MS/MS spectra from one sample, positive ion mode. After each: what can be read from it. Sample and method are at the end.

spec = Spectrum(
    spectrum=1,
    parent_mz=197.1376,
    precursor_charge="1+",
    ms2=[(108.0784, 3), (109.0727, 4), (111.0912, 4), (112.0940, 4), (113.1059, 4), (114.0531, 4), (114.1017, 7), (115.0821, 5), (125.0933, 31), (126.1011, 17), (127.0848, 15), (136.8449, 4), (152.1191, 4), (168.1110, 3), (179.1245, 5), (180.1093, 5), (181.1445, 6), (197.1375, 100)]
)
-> By mass alone: 126.1011 C6H12N3+, 114.1017 C5H12N3+, 113.1059 C6H13N2+. Observed at 5.0 min. Collision energy 13.

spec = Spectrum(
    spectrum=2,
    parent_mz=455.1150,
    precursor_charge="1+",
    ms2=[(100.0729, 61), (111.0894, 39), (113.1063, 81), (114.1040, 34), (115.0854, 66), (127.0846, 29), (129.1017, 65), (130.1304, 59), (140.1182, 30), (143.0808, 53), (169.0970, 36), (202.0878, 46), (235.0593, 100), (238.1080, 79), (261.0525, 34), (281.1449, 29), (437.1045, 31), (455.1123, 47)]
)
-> Precursor loses H2O to 437.1045. By mass alone: 115.0854 C5H11N2O+, 113.1063 C6H13N2+. Observed at 5.0 min. Collision energy 34.

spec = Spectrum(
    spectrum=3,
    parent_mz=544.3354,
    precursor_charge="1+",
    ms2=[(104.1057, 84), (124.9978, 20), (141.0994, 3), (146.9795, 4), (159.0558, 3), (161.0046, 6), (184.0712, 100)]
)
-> A weak lead: LPC 20:4, C28H50NO7P, [M+H]+. This scan alone may not settle the call. Observed at 5.0 min. Collision energy 41.
Peaks:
  104.1057 C5H14NO+
  124.9978 C2H6O4P+
  184.0712 C5H15NO4P+

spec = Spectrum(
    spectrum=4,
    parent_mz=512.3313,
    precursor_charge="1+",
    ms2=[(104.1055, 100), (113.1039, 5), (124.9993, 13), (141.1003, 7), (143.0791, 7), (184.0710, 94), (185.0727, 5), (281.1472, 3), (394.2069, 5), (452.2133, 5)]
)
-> A weak lead: LPC 16:0;O, C24H50NO8P, [M+H]+. Observed at 5.1 min. Collision energy 39.
Peaks:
  104.1055 C5H14NO+
  124.9993 C2H6O4P+
  184.0710 C5H15NO4P+

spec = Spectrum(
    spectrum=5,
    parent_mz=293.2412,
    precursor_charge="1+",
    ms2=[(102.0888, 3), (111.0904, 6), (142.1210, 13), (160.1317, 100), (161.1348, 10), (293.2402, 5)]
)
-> Tentatively Edetol, CC(O)CN(CCN(CC(C)O)CC(C)O)CC(C)O (C14H32N2O4, [M+H]+). Likely class: Organonitrogen compounds. Observed at 5.1 min. Collision energy 21.
Peaks:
  111.0904 C6H11N2+ (loss of C8H22O4)
  142.1210 C8H16NO+ (loss of C6H17NO3)
  160.1317 C8H18NO2+ (loss of C6H15NO2)
  293.2402 precursor
Chance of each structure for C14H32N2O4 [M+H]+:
  Edetol, CC(O)CN(CCN(CC(C)O)CC(C)O)CC(C)O 0.51
  not listed 0.49

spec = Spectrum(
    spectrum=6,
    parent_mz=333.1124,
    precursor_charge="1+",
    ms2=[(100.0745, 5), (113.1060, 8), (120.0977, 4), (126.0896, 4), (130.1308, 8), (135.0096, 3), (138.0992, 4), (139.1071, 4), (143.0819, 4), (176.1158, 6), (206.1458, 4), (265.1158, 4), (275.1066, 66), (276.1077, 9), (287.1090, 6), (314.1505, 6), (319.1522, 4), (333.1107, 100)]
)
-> By mass alone: 113.1060 C6H13N2+, 100.0745 C5H10NO+. Observed at 5.1 min. Collision energy 24.

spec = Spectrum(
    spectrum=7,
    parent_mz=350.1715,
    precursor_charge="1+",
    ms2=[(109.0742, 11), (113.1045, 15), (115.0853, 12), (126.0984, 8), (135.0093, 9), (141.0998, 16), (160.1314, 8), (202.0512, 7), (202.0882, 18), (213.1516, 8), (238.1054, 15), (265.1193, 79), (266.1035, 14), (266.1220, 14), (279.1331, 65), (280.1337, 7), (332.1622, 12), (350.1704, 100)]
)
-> By mass alone: 160.1314 C8H18NO2+, 115.0853 C5H11N2O+. Observed at 5.2 min. Collision energy 26.

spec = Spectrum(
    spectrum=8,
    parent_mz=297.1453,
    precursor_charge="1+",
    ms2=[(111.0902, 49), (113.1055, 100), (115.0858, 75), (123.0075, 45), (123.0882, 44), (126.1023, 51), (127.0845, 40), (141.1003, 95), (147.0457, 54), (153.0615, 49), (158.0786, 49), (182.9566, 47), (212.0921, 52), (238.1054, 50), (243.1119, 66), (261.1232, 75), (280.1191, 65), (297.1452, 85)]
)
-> Precursor loses NH3 to 280.1191, 2 H2O to 261.1232. By mass alone: 115.0858 C5H11N2O+, 111.0902 C6H11N2+. Observed at 5.2 min. Collision energy 21.

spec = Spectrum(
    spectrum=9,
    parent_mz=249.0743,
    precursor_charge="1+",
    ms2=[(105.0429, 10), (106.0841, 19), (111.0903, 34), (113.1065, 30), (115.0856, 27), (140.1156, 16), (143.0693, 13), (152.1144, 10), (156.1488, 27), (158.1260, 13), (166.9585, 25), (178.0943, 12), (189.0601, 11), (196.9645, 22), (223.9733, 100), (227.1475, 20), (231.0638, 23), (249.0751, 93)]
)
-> Precursor loses H2O to 231.0638. By mass alone: 143.0693 C7H11O3+, 115.0856 C5H11N2O+, 113.1065 C6H13N2+, 111.0903 C6H11N2+. Observed at 5.3 min. Collision energy 17.

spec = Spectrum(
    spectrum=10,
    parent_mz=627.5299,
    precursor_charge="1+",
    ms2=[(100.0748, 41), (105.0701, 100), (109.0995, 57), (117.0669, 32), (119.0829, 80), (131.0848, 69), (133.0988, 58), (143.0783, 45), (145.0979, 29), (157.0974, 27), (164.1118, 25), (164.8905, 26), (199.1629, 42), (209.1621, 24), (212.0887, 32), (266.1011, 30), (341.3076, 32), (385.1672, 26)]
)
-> Tentative composition C41H71O4+. Some main peaks are unassigned, so the spectrum may be mixed. Observed at 5.4 min. Collision energy 48.

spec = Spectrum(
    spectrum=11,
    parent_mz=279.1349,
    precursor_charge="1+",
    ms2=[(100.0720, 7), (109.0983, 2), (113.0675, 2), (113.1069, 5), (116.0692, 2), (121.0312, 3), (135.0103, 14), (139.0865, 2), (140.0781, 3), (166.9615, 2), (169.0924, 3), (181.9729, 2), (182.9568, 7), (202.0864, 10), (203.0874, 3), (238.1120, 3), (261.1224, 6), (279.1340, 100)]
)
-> By mass alone: 116.0692 C5H10NO2+. Observed at 5.4 min. Collision energy 20.

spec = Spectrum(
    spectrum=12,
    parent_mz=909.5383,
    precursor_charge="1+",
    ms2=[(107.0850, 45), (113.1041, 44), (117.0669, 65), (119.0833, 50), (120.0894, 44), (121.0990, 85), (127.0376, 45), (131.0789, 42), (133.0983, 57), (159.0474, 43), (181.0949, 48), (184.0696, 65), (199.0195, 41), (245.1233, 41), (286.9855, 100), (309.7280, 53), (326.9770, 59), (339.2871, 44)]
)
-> By mass alone: 127.0376 C6H7O3+, 107.0850 C8H11+. Observed at 5.5 min. Collision energy 70.3.

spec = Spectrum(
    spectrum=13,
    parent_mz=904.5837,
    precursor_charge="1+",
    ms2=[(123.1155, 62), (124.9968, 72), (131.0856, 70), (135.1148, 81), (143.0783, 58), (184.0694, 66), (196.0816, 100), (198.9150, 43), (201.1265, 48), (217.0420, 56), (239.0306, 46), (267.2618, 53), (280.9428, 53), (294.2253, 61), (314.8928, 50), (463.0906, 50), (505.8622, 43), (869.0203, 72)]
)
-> By mass alone: 123.1155 C9H15+. Observed at 5.5 min. Collision energy 69.9.

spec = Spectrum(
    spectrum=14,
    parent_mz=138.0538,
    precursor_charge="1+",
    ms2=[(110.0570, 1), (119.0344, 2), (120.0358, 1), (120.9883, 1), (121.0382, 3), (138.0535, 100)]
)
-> Tentative composition C7H8NO2+. This scan alone may not settle the call. Observed at 5.6 min. Collision energy 9.

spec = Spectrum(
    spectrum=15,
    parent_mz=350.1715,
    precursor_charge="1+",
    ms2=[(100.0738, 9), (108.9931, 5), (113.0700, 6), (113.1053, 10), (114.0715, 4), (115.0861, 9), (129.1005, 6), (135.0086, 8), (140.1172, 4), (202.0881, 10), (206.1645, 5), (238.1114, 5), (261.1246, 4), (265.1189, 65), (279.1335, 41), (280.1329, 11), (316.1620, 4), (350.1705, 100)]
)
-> By mass alone: 140.1172 C7H14N3+, 129.1005 C6H13N2O+, 113.0700 C5H9N2O+. Observed at 5.6 min. Collision energy 26.

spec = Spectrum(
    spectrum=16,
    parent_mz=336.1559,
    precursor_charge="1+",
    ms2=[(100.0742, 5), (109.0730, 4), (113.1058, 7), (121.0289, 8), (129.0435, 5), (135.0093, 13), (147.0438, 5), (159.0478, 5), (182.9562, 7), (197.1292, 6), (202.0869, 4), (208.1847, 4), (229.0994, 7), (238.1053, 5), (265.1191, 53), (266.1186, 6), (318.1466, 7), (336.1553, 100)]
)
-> Ranked ion formulas (unconfirmed): C21H22NO3+ (score 0.53, explains 28%); C13H26N3O5S+ (score 0.12, explains 47%). If C21H22NO3+: fragment formulas: 318.1466 C21H20NO2+, 265.1191 C18H17O2+, 229.0994 C18H13+, 100.0742 C5H10NO+. Observed at 5.6 min. Collision energy 24.

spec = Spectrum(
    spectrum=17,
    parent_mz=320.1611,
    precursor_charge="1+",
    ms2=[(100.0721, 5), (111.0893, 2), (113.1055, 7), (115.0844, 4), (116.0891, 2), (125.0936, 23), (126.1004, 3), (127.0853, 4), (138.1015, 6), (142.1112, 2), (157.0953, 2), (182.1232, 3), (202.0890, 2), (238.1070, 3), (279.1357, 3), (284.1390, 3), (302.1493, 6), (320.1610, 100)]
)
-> Precursor loses H2O to 302.1493, 2 H2O to 284.1390. By mass alone: 157.0953 C7H13N2O2+, 138.1015 C7H12N3+, 127.0853 C6H11N2O+. Observed at 5.6 min. Collision energy 23.

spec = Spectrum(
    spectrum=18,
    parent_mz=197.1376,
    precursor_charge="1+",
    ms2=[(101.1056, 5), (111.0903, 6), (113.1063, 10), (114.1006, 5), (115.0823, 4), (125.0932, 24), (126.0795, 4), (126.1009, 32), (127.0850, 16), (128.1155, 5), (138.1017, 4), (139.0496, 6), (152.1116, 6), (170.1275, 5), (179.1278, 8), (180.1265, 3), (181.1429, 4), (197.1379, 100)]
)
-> Ranked ion formulas (unconfirmed): C9H17N4O+ (score 0.63, explains 60%). Top candidate: [M+H]+ of C9H16N4O. If C9H17N4O+: fragment formulas: 179.1278 C9H15N4+, 170.1275 C8H16N3O+, 138.1017 C7H12N3+, 127.0850 C6H11N2O+, 126.1009 C6H12N3+, 114.1006 C5H12N3+, 113.1063 C6H13N2+, 111.0903 C6H11N2+, 101.1056 C5H13N2+. Precursor loses H2O to 179.1278, HCN to 170.1275. Observed at 5.6 min. Collision energy 13.

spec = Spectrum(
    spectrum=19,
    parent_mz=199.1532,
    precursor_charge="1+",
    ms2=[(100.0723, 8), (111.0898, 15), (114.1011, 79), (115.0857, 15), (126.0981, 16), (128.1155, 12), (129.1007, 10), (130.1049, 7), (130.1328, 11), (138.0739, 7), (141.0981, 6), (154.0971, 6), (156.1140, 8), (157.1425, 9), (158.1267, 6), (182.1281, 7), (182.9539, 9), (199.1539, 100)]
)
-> Ranked ion formulas (unconfirmed): C9H19N4O+ (score 0.53, explains 33%). Top candidate: [M+H]+ of C9H18N4O. If C9H19N4O+: fragment formulas: 158.1267 C7H16N3O+, 157.1425 C7H17N4+, 130.1328 C6H16N3+, 129.1007 C6H13N2O+, 115.0857 C5H11N2O+, 114.1011 C5H12N3+, 111.0898 C6H11N2+. Precursor loses C2H2O to 157.1425. Observed at 5.7 min. Collision energy 13.

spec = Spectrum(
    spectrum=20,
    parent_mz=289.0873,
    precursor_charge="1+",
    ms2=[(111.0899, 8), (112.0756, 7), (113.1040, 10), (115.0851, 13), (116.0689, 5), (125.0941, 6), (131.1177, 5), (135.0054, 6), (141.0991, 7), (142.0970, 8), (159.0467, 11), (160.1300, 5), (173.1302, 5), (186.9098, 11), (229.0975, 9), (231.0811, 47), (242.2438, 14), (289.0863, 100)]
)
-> By mass alone: 115.0851 C5H11N2O+. Observed at 5.7 min. Collision energy 21.

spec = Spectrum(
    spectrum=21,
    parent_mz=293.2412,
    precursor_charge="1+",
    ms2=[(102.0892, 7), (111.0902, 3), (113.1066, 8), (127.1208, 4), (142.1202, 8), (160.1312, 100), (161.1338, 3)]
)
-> [M+H]+ of C14H32N2O4, probably Edetol, CC(O)CN(CCN(CC(C)O)CC(C)O)CC(C)O. This scan alone may not settle the call. Observed at 5.7 min. Collision energy 21.
Peaks:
  113.1066 C6H13N2+ (loss of C8H20O4)
  160.1312 C8H18NO2+ from *CCN(CC(C)O)CC(C)O
Chance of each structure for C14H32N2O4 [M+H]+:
  Edetol, CC(O)CN(CCN(CC(C)O)CC(C)O)CC(C)O 0.74
  OCCCN(CCCO)CCN(CCCO)CCCO 0.06
  CCC(O)N(CCN(C(O)CC)C(O)CC)C(O)CC 0.04
  CC(N(CCCO)CCCO)N(CCCO)CCCO 0.03
  not listed 0.13

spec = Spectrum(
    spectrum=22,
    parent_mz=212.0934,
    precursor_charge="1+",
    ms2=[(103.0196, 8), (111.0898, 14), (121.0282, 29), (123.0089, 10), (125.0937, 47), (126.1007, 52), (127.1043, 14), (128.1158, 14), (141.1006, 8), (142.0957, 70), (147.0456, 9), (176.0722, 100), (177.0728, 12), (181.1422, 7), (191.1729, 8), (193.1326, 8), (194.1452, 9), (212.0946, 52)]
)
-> Precursor loses 2 H2O to 176.0722. Observed at 5.7 min. Collision energy 14.5.

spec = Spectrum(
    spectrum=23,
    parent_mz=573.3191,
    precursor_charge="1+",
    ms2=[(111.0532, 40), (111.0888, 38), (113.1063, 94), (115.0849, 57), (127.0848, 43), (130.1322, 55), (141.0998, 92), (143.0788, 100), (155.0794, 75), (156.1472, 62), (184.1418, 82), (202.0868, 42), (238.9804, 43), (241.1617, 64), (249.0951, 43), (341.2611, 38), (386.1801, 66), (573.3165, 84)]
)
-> By mass alone: 130.1322 C6H16N3+, 113.1063 C6H13N2+. Observed at 5.7 min. Collision energy 43.4.

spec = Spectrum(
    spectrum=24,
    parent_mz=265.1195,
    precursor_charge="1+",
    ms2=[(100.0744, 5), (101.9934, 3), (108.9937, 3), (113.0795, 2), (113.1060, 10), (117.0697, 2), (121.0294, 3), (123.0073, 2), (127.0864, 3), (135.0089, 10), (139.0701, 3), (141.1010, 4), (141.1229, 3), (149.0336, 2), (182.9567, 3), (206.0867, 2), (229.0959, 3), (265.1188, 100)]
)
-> By mass alone: 141.1010 C7H13N2O+, 113.1060 C6H13N2+, 100.0744 C5H10NO+. Observed at 5.8 min. Collision energy 19.

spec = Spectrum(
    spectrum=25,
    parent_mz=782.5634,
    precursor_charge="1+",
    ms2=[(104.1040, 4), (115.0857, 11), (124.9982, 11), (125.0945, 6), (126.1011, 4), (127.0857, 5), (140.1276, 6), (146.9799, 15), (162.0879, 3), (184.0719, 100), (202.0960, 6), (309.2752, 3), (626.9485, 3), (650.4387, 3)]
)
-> Probably PC 36:4, C44H80NO8P, as [M+H]+. Observed at 5.8 min. Collision energy 60.
Peaks:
  124.9982 C2H6O4P+
  125.0945 C8H13O+
  184.0719 C5H15NO4P+

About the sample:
Sample origin: Homo sapiens
Instrument: Agilent 6550 QTOF
Material: follicular fluid
Method: HILIC positive mode
This injection: fertility status: Control; sample source: Follicular fluid
Dataset: Dysregulated Follicular Fluid Metabolism in Women with Unexplained Infertility
